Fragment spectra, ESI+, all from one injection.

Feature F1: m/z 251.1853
57.0337 1775 [C3H5O+], 59.0495 10000 [C3H7O+], 62.9880 457, 76.9469 504, 94.9298 505, 117.0916 927 [C6H13O2+], 176.8760 1371, 183.9808 441, 224.0580 481
ID: [M+H]+ of C12H26O5; best candidate, uncertain: Tetrapropylene glycol, CC(O)COC(C)COC(C)COC(C)CO. tR 674 s. CE 35.
Possible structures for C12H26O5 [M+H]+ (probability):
- Tetrapropylene glycol, CC(O)COC(C)COC(C)COC(C)CO 53%
- CC(O)COC(C)COCC(C)OCC(C)O 6%
- 1-[2-[2-(2-hydroxypropoxy)propoxy]propoxy]propan-2-ol, CC(O)COCC(C)OCC(C)OCC(C)O 5%
- CC(O)COCC(C)OC(C)COCC(C)O 5%
- 3-[3-[3-(3-hydroxypropoxy)propoxy]propoxy]propan-1-ol, OCCCOCCCOCCCOCCCO 5%
- other 26%

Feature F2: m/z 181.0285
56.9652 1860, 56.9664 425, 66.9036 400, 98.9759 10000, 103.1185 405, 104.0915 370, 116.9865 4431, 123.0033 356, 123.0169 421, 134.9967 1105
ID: Likely inorganic or metal-containing ion. tR 672 s. CE 35.

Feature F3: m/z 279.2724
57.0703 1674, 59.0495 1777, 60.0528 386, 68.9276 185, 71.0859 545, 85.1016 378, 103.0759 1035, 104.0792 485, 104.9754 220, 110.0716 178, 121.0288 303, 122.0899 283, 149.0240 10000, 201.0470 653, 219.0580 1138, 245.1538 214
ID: The ion is C15H36NO3+. What was isolated is the M+1 isotope of that ion. The spectrum may be mixed. tR 674 s. CE 35.

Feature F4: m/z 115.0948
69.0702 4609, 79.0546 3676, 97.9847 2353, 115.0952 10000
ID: The ion is C6H12NO+. What was isolated is the M+1 isotope of that ion. The spectrum may be mixed. tR 673 s. CE 35.

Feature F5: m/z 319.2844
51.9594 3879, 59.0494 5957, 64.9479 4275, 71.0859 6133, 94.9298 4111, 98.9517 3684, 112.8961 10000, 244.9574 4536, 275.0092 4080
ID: Ion formula probably C18H39O4+. Another ion of the same compound would help confirm this. Some main peaks are unassigned, so the spectrum may be mixed. tR 676 s. CE 35.

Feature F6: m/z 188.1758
72.0812 10000 [C4H10N+ (piece *CCCCN)], 100.0762 6099 [C5H10NO+ (piece *CCCNC(C)=O)], 112.8962 1058, 114.8929 796, 136.9911 674, 162.0535 529, 171.1497 1467 [C9H19N2O+]
ID: Likely N1-Acetylspermidine, CC(=O)NCCCNCCCCN (C9H21N3O, [M+H]+). Likely class: Carboximidic acids and derivatives. tR 674 s. CE 35.
Possible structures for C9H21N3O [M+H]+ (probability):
- N1-Acetylspermidine, CC(=O)NCCCNCCCCN 83%
- other 17%

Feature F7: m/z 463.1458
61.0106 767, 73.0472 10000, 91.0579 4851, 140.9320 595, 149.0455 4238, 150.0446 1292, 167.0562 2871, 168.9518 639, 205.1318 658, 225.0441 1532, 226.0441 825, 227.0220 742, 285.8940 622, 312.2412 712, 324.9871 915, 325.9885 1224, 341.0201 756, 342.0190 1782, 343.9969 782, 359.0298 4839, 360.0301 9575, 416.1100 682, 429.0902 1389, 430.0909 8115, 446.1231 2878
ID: Likely siloxane background ion. tR 674 s. CE 35.

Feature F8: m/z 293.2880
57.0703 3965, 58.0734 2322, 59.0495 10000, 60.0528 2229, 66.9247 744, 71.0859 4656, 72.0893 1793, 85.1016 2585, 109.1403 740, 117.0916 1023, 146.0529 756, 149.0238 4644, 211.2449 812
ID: C16H38NO3+; most likely C16H34O3 as [M+NH4]+. No structure assigned. What was isolated is the M+1 isotope of that ion. tR 672 s. CE 35.

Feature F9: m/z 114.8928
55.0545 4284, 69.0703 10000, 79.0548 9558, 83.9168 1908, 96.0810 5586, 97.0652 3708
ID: No annotation. The spectrum may be mixed. tR 674 s. CE 35.

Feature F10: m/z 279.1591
57.0702 1628 [C4H9+], 58.0735 213, 59.0495 3621 [C3H7O+], 60.0527 541, 71.0858 663 [C5H11+], 72.0891 240, 79.0740 180, 83.1150 163, 85.1015 762 [C6H13+], 99.9826 177, 103.0759 2059 [C5H11O2+], 104.0792 490, 121.0292 230, 121.0864 427 [C5H13O3+], 149.0239 10000 [C8H5O3+], 201.0471 654, 219.0579 1026
ID: C16H23O4+; most likely C16H22O4 as [M+H]+. No structure assigned. Likely class: Benzene and substituted derivatives. The spectrum may be mixed. tR 676 s. CE 35.
Possible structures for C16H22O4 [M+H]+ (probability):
- Octyl hydrogen phthalate, CCCCCCCCOC(=O)c1ccccc1C(=O)O 16%
- Diisobutyl phthalate, CC(C)COC(=O)c1ccccc1C(=O)OCC(C)C 8%
- Dibutyl phthalate, CCCCOC(=O)c1ccccc1C(=O)OCCCC 6%
- other 70%

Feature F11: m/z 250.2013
57.0339 10000 [C3H5O+], 59.0495 3721 [C3H7O+], 94.9300 1234, 99.0807 1085 [C6H11O+], 156.8850 730, 157.1230 1227 [C9H17O2+], 176.8760 1520, 190.8098 677, 218.1038 827
ID: Ion formula probably C12H28NO4+. tR 673 s. CE 35.
Possible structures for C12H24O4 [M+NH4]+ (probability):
- C=CCOCC(C)OCC(C)OCC(C)O 31%
- 2-[2-(2-prop-2-enoxypropoxy)propoxy]propan-1-ol, C=CCOC(C)COC(C)COC(C)CO 5%
- other 64%

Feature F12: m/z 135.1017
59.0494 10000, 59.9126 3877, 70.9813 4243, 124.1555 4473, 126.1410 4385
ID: C6H15O3+; most likely C6H14O3 as [M+H]+. No structure assigned. Some main peaks are unassigned, so the spectrum may be mixed. tR 675 s. CE 35.

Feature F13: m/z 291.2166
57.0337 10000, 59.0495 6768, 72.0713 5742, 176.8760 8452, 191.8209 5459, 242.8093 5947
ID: Ion formula probably C15H31O5+. Some main peaks are unassigned, so the spectrum may be mixed. tR 672 s. CE 35.

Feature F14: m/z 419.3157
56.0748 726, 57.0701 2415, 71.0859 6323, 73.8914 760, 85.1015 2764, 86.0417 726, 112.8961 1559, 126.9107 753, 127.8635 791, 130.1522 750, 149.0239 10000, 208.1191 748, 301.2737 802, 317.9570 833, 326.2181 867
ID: Tentative formulas, best first: C26H43O4+ (47% of fragment height). Under C26H43O4+: fragment formulas: 149.0239 C8H5O3+, 85.1015 C6H13+, 71.0859 C5H11+, 57.0701 C4H9+. tR 676 s. CE 35.

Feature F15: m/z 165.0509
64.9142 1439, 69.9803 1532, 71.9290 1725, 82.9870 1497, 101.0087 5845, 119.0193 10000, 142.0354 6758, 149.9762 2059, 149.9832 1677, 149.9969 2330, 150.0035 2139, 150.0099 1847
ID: Reads as magnesium adduct ion (MgC6H9N2O2+). tR 673 s. CE 35.

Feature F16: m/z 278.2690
55.9421 165, 57.0703 3372 [C4H9+], 59.0495 10000 [C3H7O+], 71.0860 3440 [C5H11+], 81.1167 134, 85.1016 2737 [C6H13+], 89.9545 181, 103.0759 6797 [C5H11O2+], 121.0864 1444 [C5H13O3+], 147.1169 157, 149.0240 759, 183.1745 190, 201.0466 223, 219.0580 535, 230.9487 149
ID: [M+NH4]+ of C15H32O3; a weak lead is 1-[2-(2-methoxyethoxy)ethoxy]decane, CCCCCCCCCCOCCOCCOC or something close to it. Likely class: Organooxygen compounds. tR 674 s. CE 35.
Possible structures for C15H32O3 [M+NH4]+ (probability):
- 1-[2-(2-methoxyethoxy)ethoxy]decane, CCCCCCCCCCOCCOCCOC 52%
- 2-(1-decoxypropan-2-yloxy)ethanol, CCCCCCCCCCOCC(C)OCCO 4%
- other 44%

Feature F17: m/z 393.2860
57.0701 1179 [C4H9+], 65.9775 682, 91.0279 804, 112.8959 973, 139.1321 647, 143.9468 699, 176.8760 997, 257.0688 637, 287.0027 707, 301.9065 718, 338.1534 746, 376.2614 10000 [C21H34N3O3+]
ID: [M+NH4]+ of C21H33N3O3; best candidate, uncertain: CC(C)(C)C(=O)Nc1cc(NC(=O)C(C)(C)C)cc(NC(=O)C(C)(C)C)c1. This scan alone may not settle the call. tR 674 s. CE 35.
Possible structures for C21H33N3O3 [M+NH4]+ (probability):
- CC(C)(C)C(=O)Nc1cc(NC(=O)C(C)(C)C)cc(NC(=O)C(C)(C)C)c1 56%
- other 44%

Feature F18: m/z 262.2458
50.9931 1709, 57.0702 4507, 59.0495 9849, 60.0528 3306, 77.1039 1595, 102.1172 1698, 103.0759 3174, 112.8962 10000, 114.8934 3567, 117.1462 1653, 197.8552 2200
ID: The ion is C15H33O3+. What was isolated is the M+1 isotope of that ion. tR 675 s. CE 35.

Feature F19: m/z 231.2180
61.0693 1549, 72.0812 10000 [C4H10N+], 98.0968 8018 [C6H12N+], 125.0710 1726 [C6H9N2O+], 166.8709 1678
ID: C11H27N4O+; most likely C11H26N4O as [M+H]+. No structure assigned. This scan alone may not settle the call. tR 674 s. CE 35.

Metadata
Source: Vibrio cholerae
Acquired on: Thermo Fusion Orbitrap
Sample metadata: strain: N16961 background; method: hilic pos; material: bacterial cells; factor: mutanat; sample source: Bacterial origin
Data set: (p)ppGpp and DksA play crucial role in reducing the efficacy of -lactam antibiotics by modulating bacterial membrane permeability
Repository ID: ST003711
